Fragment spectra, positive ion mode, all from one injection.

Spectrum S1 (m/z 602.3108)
147.1165|133(C11H15+)  155.0922|301  157.0879|122  162.0231|625(C5H8NO3S+)  163.0244|106  175.0958|198  179.0491|999  231.2132|217  233.0595|292  277.2163|732(C18H29O2+)  295.2240|225(C13H31N2O5+)  370.2406|161  455.2561|216  527.2795|149(C26H43N2O7S+ loss of C2H5NO2)
C28H48N3O9S+; most likely C28H47N3O9S as [M+H]+. No structure assigned. Likely class: Carboxylic acids and derivatives. Retention 4.6 min.

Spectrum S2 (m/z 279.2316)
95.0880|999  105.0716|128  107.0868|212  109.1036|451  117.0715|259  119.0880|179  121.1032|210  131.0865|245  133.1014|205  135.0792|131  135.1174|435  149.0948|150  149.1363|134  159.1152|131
Composition C18H31O2+; not identified further. This scan alone may not settle the call. Some main peaks are unassigned, so the spectrum may be mixed. Retention 6.0 min.

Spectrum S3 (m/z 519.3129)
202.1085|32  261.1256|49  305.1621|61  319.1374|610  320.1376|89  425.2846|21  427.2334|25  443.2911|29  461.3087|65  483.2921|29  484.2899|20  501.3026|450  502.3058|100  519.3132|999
Precursor loses H2O to 501.3026. No confident formula. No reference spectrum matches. Retention 4.0 min.

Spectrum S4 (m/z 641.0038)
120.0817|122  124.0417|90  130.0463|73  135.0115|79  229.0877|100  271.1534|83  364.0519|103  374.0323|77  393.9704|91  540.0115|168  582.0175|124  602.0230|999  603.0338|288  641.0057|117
Small ions: 120.0817 C8H10N+. No confident formula. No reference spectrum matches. Retention 4.0 min.

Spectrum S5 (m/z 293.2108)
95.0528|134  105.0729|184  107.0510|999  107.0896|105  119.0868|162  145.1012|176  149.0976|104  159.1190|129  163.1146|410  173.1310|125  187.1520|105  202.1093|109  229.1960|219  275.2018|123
Composition C18H29O3+; not identified further. This scan alone may not settle the call. Some main peaks are unassigned, so the spectrum may be mixed. Retention 5.3 min.

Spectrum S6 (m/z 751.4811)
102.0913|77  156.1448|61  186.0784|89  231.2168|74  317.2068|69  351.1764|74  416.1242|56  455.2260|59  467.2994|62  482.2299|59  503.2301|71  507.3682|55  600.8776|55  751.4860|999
Tentative composition C36H72NaO14+. This scan alone may not settle the call. Retention 6.4 min.

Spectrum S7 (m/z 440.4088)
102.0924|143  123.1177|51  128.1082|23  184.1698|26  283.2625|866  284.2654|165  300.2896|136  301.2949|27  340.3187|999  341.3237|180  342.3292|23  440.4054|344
C27H54NO3+; most likely C27H53NO3 as [M+H]+. No structure assigned. Retention 6.7 min.

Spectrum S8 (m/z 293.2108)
95.0509|999  105.0698|151(C8H9+)  107.0509|188  107.0881|111  109.0651|162(C7H9O+)  121.0664|114  131.0854|263(C10H11+)  145.0511|136  145.1040|194  149.0971|828(C10H13O+)  163.1118|532(C11H15O+)  191.1074|147(C12H15O2+)  202.1037|114  209.1175|305(C12H17O3+ loss of C6H12)
Composition C18H29O3+; not identified further. Retention 5.3 min.

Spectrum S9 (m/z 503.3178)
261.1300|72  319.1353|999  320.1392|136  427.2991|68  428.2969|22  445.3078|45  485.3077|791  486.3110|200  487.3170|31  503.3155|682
Precursor loses H2O to 485.3077. No confident formula. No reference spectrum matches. Retention 5.0 min.

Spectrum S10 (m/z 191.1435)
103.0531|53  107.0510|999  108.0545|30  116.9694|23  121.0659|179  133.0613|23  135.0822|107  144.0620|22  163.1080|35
Tentative composition C13H19O+. The call may need more than this one scan. Some main peaks are unassigned, so the spectrum may be mixed. Retention 5.3 min.

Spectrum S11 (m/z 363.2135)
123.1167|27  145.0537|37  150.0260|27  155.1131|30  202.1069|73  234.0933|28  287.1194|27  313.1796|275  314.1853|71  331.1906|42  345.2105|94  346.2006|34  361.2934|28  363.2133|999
Tentative composition C19H32NaO5+. Retention 5.5 min.

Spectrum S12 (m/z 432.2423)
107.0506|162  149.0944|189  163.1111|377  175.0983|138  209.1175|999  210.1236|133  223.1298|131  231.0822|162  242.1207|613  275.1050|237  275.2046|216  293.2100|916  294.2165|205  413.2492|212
Small ions: 107.0506 C7H7O+. No confident formula. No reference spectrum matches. Retention 4.2 min.

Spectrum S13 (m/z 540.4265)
102.0926|81(C5H12NO+)  123.1186|153  283.2633|400(C18H35O2+)  284.2677|92  300.2899|36  340.3206|999(C21H42NO2+)  341.3232|213  342.3294|23  366.3374|86(C23H44NO2+)  537.6232|36  540.4239|124(precursor)
C31H58NO6+; most likely C31H57NO6 as [M+H]+. No structure assigned. Likely class: Fatty Acyls. Retention 6.8 min.
Chance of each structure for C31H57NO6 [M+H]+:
  CCCCCCCCCCCCCCCC(=O)OCCN1C(C)(C)CC(OC(=O)CCC(=O)O)CC1(C)C (in silico) (0.23)
  something else (0.77)

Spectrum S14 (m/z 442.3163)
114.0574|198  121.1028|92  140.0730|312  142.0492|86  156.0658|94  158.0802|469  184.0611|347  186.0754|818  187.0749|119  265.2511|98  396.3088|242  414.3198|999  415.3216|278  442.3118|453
Tentative composition C24H44NO6+. This scan alone may not settle the call. Retention 6.6 min.

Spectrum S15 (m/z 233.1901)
107.0505|999(C7H7O+)  108.0532|62  121.0686|35  135.0811|297(C9H11O+ loss of C7H14)  136.0832|24  147.0741|20  163.1107|191
Tentative composition C16H25O+. The call may need more than this one scan. Retention 6.4 min.

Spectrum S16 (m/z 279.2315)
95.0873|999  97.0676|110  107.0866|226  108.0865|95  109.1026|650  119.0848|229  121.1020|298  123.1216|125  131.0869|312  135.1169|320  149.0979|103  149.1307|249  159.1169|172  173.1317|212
Composition C18H31O2+; not identified further. This scan alone may not settle the call. Retention 6.1 min.

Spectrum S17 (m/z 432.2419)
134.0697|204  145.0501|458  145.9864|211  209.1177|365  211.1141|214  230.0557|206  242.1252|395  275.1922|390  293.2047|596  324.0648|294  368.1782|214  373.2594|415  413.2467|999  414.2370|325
Tentative composition C21H38NO6S+. The call may need more than this one scan. Retention 4.3 min.

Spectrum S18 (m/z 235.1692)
109.1028|41  121.0384|36  123.0415|38  124.0502|61  135.0825|48  155.0404|42  163.0810|43  164.0805|41  177.1384|40  179.1069|999(C11H15O2+ loss of C4H8)  180.1119|254  192.1528|65  219.1429|117  235.1689|987(precursor)
C15H23O2+; most likely C15H22O2 as [M+H]+. No structure assigned. This scan alone may not settle the call. Retention 6.1 min.

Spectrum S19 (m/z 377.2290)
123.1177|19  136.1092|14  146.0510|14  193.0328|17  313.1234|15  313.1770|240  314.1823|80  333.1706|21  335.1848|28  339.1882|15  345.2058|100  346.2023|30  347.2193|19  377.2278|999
Precursor loses CH4O to 345.2058, C3H6 to 335.1848. Small ions: 123.1177 C9H15+. No confident formula. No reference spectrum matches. Retention 6.2 min.

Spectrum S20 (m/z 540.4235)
102.0930|152  123.1173|117(C9H15+)  283.2646|372(C18H35O2+)  284.1824|20  284.2663|83  285.2718|44  300.2926|30  340.3203|999(C21H42NO2+)  341.3229|245  342.3297|37  366.3360|37  537.6096|85  538.6177|31  540.4166|67
C31H58NO6+; most likely C31H57NO6 as [M+H]+. No structure assigned. Likely class: Fatty Acyls. Retention 6.8 min.
Chance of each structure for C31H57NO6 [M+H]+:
  CCCCCCCCCCCCCCCC(=O)OCCN1C(C)(C)CC(OC(=O)CCC(=O)O)CC1(C)C (in silico) (0.23)
  something else (0.77)

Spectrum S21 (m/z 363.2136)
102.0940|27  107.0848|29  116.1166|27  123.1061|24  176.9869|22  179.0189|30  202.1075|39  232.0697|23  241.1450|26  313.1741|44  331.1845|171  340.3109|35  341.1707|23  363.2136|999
Tentative composition C19H32NaO5+. This scan alone may not settle the call. Retention 5.6 min.

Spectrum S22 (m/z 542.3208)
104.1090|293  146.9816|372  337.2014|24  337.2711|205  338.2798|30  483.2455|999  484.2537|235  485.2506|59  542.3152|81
Tentative composition C26H50NNaO7P+. This scan alone may not settle the call. Retention 5.8 min.

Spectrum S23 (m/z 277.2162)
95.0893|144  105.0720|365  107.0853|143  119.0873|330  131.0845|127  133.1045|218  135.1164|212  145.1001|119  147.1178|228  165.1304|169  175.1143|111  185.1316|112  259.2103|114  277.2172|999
Composition C18H29O2+; not identified further. This scan alone may not settle the call. Some main peaks are unassigned, so the spectrum may be mixed. Retention 6.3 min.

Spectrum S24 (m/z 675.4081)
233.1146|31  261.1095|999(C13H18NaO4+)  262.1130|141  331.1874|24  349.1976|332  350.2011|57
Tentative composition C36H60NaO10+. Retention 5.4 min.

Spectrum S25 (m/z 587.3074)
116.0719|57(C5H10NO2+)  178.0514|59(C9H8NO3+)  213.1233|999(C10H17N2O3+)  214.1256|132  232.0952|24  234.1118|705  235.1152|97  262.1070|244  263.1057|48  375.1883|30
C30H43N4O8+; most likely C30H42N4O8 as [M+H]+. No structure assigned. This ion alone may not settle the call. Retention 4.0 min.

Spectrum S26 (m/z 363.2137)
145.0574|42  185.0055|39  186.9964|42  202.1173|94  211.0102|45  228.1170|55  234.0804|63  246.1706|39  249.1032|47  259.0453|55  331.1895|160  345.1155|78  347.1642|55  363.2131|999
Tentative composition C19H32NaO5+. This scan alone may not settle the call. Retention 5.5 min.

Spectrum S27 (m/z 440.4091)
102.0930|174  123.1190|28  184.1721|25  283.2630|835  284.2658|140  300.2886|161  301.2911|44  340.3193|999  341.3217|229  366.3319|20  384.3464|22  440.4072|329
Composition C27H54NO3+; not identified further. This scan alone may not settle the call. Retention 6.7 min.

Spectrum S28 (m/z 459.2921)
142.0467|87  150.1052|54  173.0361|54  198.0140|53  241.1327|69  245.0823|60  249.0584|59(C7H14NaO8+)  275.1102|999(C10H20NaO7+)  276.1112|195  289.1778|56  441.2819|737(C22H42NaO7+ loss of H2O)  442.2767|126  443.2901|85  459.2970|608(precursor)
C22H44NaO8+; most likely C22H44O8 as [M+Na]+. No structure assigned. This scan alone may not settle the call. Retention 4.9 min.

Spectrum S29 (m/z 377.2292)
107.0891|29  122.0486|24  202.1067|32  209.1290|39  244.0187|23  309.2856|34  313.1776|347  314.1788|124  325.1768|24  339.1869|28  345.2046|245(C19H30NaO4+ loss of CH4O)  346.2056|62  349.2863|21  377.2307|999(precursor)
Tentative composition C20H34NaO5+. Retention 6.4 min.
Chance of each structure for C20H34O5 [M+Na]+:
  CC=CCCCCCCCCCC1(OC)C=CC(CC(=O)OC)OO1 (0.16)
  alprostadil, CCCCCC(O)C=CC1C(O)CC(=O)C1CCCCCCC(=O)O (0.03)
  something else (0.81)

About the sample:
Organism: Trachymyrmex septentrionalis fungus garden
Acquired on: maXis
This injection: material: fungus garden; method: C18 reversed phase, ESI positive, maXis Q-TOF; extract: dichloromethane:methanol 2:1
Project: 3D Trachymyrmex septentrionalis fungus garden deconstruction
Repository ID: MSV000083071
